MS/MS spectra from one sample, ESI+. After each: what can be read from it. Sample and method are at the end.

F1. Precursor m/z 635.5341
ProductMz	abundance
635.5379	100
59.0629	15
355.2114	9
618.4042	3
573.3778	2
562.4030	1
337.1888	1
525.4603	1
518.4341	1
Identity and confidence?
Ion formula probably C38H71N2O5+. Another ion of the same compound would help confirm this. Retention time: 208 s.

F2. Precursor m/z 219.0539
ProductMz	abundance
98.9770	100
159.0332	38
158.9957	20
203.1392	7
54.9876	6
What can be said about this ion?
Likely metal adduct ion. Retention time: 205 s.

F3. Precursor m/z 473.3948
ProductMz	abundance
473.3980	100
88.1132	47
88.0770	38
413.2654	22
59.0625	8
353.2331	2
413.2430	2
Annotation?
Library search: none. No formula scored well. Low-mass fragments fit 88.1132 C5H14N+, 88.0770 C4H10NO+. Retention time: 197 s.

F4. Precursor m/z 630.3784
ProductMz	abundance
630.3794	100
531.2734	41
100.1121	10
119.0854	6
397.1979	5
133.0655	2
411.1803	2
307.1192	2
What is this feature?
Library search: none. No formula scored well. Low-mass fragments fit 119.0854 C9H11+, 100.1121 C6H14N+. Retention time: 211 s.

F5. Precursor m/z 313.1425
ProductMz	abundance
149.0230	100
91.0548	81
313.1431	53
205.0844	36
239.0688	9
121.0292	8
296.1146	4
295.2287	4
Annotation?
Likely Benzyl butyl phthalate, CCCCOC(=O)c1ccccc1C(=O)OCc1ccccc1 or a close isomer (C19H20O4, [M+H]+). Class: Benzene and substituted derivatives. Retention time: 213 s.
Candidates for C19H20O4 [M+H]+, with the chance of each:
Benzyl butyl phthalate, CCCCOC(=O)c1ccccc1C(=O)OCc1ccccc1, p=0.45
other, p=0.55

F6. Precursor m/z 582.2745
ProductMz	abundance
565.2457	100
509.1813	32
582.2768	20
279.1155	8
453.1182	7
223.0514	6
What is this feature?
Ion formula probably C29H46NO7P2+. Retention time: 206 s.

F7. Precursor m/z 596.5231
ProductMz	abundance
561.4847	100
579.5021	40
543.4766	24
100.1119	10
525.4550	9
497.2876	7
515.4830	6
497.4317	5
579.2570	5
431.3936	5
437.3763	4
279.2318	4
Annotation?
Ion formula probably C36H70NO5+. Retention time: 214 s.

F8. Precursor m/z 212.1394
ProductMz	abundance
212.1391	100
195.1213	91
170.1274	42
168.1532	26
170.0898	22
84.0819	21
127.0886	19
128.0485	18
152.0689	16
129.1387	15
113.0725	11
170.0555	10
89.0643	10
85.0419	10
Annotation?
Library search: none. No formula scored well. Low-mass fragments fit 129.1387 C7H17N2+, 84.0819 C5H10N+. Often a marker: 84.0819 (lysine or pipecolate immonium); isomers are possible. Retention time: 207 s.

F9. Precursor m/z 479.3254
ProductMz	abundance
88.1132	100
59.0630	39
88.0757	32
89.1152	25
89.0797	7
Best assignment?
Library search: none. No formula scored well. Low-mass fragments fit 88.1132 C5H14N+, 88.0757 C4H10NO+. Retention time: 198 s.

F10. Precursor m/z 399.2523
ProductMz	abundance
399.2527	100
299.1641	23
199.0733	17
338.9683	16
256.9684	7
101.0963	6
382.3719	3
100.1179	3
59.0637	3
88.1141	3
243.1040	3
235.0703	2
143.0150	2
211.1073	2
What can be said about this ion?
[M+H]+ of C18H39O7P; best candidate, uncertain: Tri(butoxyethyl)phosphate, CCCCOCCOP(=O)(OCCOCCCC)OCCOCCCC. Class: Organic phosphoric acids and derivatives. Retention time: 205 s.
Candidates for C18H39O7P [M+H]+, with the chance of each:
Tri(butoxyethyl)phosphate, CCCCOCCOP(=O)(OCCOCCCC)OCCOCCCC, p=0.60
other, p=0.40

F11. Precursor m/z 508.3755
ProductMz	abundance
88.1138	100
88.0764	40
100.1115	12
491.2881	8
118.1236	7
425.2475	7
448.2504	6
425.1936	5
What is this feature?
Ion formula probably C28H55KNO4+. Another ion of the same compound would help confirm this. Retention time: 198 s.

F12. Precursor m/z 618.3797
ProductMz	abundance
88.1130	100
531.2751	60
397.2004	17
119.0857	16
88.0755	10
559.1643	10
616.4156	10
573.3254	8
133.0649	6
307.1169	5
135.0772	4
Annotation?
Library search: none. Candidate ion formulas, none certain: C38H52NO6+, score 0.21. Low-mass fragments fit 119.0857 C9H11+, 88.1130 C5H14N+, 88.0755 C4H10NO+. Retention time: 208 s.

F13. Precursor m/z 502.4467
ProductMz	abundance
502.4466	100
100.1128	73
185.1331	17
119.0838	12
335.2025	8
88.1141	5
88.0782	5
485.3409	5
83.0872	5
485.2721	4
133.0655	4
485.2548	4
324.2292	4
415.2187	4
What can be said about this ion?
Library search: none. Candidate ion formulas, none certain: C29H60NO5+, score 0.35. Low-mass fragments fit 100.1128 C6H14N+. Retention time: 206 s.

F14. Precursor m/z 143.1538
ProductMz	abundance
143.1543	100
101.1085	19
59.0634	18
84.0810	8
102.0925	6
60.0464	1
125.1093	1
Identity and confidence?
C8H19N2+; most likely C8H18N2 as [M+H]+. No structure assigned. Retention time: 205 s.
Candidates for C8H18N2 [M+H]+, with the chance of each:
N,N'-di(propan-2-yl)ethene-1,2-diamine, CC(C)NC=CNC(C)C, p=0.06
N,N'-di(propan-2-yl)ethanimidamide, CC(=NC(C)C)NC(C)C, p=0.06
other, p=0.88

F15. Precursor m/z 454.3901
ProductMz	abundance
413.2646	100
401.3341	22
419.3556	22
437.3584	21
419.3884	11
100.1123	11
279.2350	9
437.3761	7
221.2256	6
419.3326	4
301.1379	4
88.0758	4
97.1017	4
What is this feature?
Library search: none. No formula scored well. Losses from the precursor: H2O + NH3 to 419.3556. Low-mass fragments fit 100.1123 C6H14N+. Retention time: 210 s.

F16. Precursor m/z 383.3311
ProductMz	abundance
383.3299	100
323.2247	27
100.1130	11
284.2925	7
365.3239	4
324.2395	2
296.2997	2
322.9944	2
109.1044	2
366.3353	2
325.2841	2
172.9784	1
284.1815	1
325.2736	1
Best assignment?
Ion formula probably C27H43O+. This spectrum alone may not be enough to confirm it. Retention time: 202 s.

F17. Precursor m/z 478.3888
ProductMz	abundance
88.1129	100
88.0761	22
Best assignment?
Ion formula probably C29H52NO4+. Class: Steroids and steroid derivatives. Retention time: 203 s.

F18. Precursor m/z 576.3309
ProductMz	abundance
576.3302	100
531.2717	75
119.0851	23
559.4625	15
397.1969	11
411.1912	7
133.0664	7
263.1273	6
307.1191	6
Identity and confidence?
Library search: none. Candidate ion formulas, none certain: C28H51NO9P+, score 0.15. Losses from the precursor: C2H7N to 531.2717. Retention time: 211 s.

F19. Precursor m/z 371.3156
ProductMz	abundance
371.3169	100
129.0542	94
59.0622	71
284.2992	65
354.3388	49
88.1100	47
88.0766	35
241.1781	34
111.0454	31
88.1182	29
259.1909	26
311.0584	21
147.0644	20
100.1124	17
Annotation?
Ion formula probably C22H43O4+. Retention time: 202 s.

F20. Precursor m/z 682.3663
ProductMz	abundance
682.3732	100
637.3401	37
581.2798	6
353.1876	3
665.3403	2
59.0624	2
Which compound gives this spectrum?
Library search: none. Candidate ion formulas, none certain: C31H56NO15+, score 0.35. Retention time: 201 s.

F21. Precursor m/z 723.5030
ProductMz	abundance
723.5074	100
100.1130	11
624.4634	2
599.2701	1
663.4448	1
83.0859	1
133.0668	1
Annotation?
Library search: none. No formula scored well. Low-mass fragments fit 100.1130 C6H14N+, 83.0859 C6H11+. Retention time: 204 s.

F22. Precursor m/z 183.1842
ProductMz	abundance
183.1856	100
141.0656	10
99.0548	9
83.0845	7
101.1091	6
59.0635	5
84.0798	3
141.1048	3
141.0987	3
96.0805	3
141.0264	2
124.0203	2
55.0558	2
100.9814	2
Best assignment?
Ion formula probably C11H23N2+. This scan alone may not settle the call. Retention time: 207 s.

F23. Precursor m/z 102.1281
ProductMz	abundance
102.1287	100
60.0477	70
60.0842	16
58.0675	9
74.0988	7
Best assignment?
Ion formula probably C6H16N+. Retention time: 210 s.

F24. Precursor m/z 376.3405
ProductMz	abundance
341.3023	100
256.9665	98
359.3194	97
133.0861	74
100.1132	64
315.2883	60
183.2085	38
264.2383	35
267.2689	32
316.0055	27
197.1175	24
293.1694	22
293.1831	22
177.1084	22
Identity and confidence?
The ion is C21H46NO4+. This scan alone may not settle the call. Retention time: 210 s.

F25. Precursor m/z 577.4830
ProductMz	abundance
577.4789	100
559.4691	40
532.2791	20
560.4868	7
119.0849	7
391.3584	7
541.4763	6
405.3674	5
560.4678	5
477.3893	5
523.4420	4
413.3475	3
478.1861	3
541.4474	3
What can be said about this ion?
Ion formula probably C36H65O5+. Retention time: 211 s.
Candidates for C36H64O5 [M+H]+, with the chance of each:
CC1CC(C)(C)C2CCC3(C)C(CCC4C5(C)CCC(C(C)C(O)CC(O)C(O)C(O)CO)C5CCC43C)C2(C)C1, p=0.15
CC1CC(C)(C)C2CCC3(C)C(CCC4C5(C)CCC(C(C)CC(O)C(O)C(O)C(O)CO)C5CCC43C)C2(C)C1, p=0.04
other, p=0.81

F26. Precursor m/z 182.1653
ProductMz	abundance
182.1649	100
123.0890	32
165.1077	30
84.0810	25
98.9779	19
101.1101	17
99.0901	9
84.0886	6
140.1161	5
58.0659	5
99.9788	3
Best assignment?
Ion formula probably C10H20N3+. This scan alone may not settle the call. Retention time: 207 s.

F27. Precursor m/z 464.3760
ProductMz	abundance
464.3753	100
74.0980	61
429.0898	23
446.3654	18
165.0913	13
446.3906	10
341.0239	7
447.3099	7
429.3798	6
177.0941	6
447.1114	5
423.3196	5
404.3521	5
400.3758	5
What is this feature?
Ion formula probably C28H50NO4+. This scan alone may not settle the call. Retention time: 205 s.

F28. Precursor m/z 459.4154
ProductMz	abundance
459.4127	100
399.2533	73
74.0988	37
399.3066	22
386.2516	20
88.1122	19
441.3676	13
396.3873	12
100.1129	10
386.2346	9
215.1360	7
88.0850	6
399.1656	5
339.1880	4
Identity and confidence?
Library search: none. No formula scored well. Low-mass fragments fit 100.1129 C6H14N+, 88.1122 C5H14N+. Retention time: 197 s.

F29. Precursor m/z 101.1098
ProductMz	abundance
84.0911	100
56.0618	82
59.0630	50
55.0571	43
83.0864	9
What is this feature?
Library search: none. No formula scored well. Losses from the precursor: C3H6 to 59.0630. Retention time: 204 s.

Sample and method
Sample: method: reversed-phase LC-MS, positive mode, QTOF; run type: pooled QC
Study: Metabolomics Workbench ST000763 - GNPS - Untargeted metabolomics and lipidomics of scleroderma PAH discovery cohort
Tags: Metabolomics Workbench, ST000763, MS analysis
